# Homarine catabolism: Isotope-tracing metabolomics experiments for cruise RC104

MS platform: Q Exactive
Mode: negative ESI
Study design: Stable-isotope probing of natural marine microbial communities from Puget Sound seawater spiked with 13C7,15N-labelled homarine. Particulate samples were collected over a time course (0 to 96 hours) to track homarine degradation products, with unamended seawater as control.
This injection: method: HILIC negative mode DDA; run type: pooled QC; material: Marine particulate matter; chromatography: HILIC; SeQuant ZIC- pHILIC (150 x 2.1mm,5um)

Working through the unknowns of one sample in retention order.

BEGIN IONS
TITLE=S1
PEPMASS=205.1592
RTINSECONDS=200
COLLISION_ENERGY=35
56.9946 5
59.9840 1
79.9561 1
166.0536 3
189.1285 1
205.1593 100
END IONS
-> Tentative composition C14H21O-. May be an in-source fragment.

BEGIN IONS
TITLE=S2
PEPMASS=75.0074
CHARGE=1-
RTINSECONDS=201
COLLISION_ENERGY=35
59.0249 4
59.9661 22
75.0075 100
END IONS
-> Reads as inorganic or metal-containing ion. This scan alone may not settle the call. (p = 0.78)

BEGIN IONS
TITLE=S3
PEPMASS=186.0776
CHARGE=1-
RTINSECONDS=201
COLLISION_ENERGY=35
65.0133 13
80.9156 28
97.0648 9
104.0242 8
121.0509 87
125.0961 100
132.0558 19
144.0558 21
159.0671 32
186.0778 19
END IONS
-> Losses from the precursor: HCN to 159.0671. Fragments with one fitting formula: 159.0671 C7H11O4-.

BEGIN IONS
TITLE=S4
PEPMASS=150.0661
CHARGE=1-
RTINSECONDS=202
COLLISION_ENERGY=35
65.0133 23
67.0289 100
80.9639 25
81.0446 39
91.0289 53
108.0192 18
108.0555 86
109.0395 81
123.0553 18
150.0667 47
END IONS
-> Losses from the precursor: HCN to 123.0553, C2H2O to 108.0555, C3H6 to 108.0192.

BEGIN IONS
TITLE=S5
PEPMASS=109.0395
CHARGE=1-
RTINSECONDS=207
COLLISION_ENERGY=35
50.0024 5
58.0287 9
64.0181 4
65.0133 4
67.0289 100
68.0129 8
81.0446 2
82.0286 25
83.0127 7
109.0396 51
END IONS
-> Losses from the precursor: HCN to 82.0286, C2H2O to 67.0289.

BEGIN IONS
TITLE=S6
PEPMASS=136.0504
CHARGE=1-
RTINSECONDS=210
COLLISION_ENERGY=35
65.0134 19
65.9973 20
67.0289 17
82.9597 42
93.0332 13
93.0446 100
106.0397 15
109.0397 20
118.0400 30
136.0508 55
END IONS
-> Losses from the precursor: H2O to 118.0400, HCN to 109.0397, CH2O to 106.0397, HNCO to 93.0446.

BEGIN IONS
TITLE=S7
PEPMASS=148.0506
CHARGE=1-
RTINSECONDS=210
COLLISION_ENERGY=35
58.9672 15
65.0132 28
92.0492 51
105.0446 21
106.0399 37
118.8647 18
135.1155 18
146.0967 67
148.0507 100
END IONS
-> Losses from the precursor: C2H2O to 106.0399, HNCO to 105.0446.

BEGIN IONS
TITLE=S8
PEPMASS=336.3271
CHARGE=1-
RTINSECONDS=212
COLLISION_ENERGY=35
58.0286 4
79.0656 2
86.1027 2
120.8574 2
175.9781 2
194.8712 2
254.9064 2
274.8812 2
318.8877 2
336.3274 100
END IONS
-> The ion is C22H42NO-. This scan alone may not settle the call.

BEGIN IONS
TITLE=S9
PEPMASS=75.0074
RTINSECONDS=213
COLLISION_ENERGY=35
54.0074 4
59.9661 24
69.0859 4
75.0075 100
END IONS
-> Reads as inorganic or metal-containing ion. This scan alone may not settle the call. (p = 0.78)

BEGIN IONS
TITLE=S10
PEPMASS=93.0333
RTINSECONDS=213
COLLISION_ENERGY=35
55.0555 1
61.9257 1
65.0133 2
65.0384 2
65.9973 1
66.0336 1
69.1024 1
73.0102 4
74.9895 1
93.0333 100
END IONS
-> Losses from the precursor: CO to 65.0384.

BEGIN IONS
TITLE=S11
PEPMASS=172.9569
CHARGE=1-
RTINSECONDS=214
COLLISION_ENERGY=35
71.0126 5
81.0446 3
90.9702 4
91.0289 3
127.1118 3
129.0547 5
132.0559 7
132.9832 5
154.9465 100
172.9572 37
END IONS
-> Candidate ion formulas, none certain: C7H3Cl2O- (23% of fragment height). Losses from the precursor: H2O to 154.9465.

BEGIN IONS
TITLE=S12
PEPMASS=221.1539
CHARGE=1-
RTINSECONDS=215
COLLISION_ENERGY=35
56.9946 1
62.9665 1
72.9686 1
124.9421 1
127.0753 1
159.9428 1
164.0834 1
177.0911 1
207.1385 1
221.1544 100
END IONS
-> Tentative composition C14H21O2-. This scan alone may not settle the call.

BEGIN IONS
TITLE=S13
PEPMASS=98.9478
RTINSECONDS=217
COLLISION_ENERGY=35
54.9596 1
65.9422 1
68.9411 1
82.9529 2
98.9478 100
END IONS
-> Reads as inorganic or metal-containing ion. (p = 0.65)

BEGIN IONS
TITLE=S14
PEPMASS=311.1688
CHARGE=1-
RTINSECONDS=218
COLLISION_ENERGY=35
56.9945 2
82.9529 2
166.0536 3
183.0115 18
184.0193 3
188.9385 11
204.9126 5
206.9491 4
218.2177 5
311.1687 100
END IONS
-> Likely formula C17H28O3S ([M-H]-, ion C17H27O3S-).

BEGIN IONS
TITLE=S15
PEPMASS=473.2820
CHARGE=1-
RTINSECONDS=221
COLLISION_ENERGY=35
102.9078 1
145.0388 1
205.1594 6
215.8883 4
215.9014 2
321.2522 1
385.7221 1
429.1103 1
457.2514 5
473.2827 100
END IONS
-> Tentative composition C28H42O4P-. This scan alone may not settle the call. (p = 0.76).
Fragment ions: 205.1594 C14H21O- | 457.2514 C27H38O4P- | 473.2827 C28H42O4P- precursor
Ranked candidates for C28H43O4P [M-H]-: bis(3,5-ditert-butyl-4-hydroxyphenyl)phosphinic acid, CC(C)(C)c1cc(P(=O)(O)c2cc(C(C)(C)C)c(O)c(C(C)(C)C)c2)cc(C(C)(C)C)c1O, p=0.23 | bis(2,4-ditert-butylphenyl) hydrogen phosphate, CC(C)(C)c1ccc(OP(=O)(O)Oc2ccc(C(C)(C)C)cc2C(C)(C)C)c(C(C)(C)C)c1, p=0.10 | CC(C)(C)CC(C)(C)c1ccc(OP(=O)(O)Oc2ccc(C(C)(C)CC(C)(C)C)cc2)cc1, p=0.04 | none of these, p=0.63
